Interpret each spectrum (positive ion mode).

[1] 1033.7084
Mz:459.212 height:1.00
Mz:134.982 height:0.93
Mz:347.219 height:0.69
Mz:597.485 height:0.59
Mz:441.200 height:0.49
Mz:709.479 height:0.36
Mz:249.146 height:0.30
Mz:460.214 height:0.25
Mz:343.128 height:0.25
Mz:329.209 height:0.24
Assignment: No formula scored well. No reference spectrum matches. tR 419 s.

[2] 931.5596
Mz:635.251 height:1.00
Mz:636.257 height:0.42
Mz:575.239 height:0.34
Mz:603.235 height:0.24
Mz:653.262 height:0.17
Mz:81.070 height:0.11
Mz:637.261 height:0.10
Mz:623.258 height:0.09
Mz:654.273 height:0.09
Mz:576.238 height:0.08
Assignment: No formula scored well. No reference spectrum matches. tR 419 s.

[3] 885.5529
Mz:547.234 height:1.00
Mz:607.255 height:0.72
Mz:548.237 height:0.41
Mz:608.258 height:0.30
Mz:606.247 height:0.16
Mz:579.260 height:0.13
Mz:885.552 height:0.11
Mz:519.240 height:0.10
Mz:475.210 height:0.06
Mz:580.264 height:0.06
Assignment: Ion C55H73N4O6+, likely [M+H]+ of C55H72N4O6; structure open. tR 419 s.
Fragment ions: 475.210 C29H31O6+; 519.240 C32H31N4O3+; 547.234 C33H31N4O4+; 579.260 C34H35N4O5+; 606.247 C35H34N4O6+•; 607.255 C35H35N4O6+; 885.552 C55H73N4O6+ precursor
Ranked candidates for C55H72N4O6 [M+H]+: 30% C=CC1=C(C)C2=NC1=CC1=NC(=C(CC)C1=CO)C=c1[nH]c3c(c1C)C(=O)C(C(=O)OC)C=3C1=NC(=C2)C(C)C1CCC(=O)OCC=C(C)CCCC(C)CCCC(C)CCCC(C)C; 7% C=CC1=C(C)C2=NC1=CC1=NC(=CC3=NC4=C(C5=NC(=C2)C(C)C5CCC(=O)OCC=C(C)CCCC(C)CCCC(C)CCCC(C)C)C(O)(C(=O)OC)C(=O)C4=C3C)C(CC)=C1C; 4% C=CC1=C2C=C3N=C(C=c4[nH]c5c(c4C)C(=O)C(C(=O)OC)C=5C4=NC(=CC(=N2)C1=CO)C(C)C4CCC(=O)OCC=C(C)CCCC(C)CCCC(C)CCCC(C)C)C(CC)=C3C; 59% other

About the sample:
Source: Zea mays with Bacillus subtilis
Mass spectrometer: Q-Exactive
Preparation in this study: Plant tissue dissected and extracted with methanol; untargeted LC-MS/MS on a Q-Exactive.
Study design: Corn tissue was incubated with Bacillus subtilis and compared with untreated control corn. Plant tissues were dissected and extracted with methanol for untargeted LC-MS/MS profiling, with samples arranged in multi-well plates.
Treatment: Bacillus subtilis inoculation
Extract: methanol
Material: corn plant tissue
Title: Corn-Bacillus Interaction V
Keywords: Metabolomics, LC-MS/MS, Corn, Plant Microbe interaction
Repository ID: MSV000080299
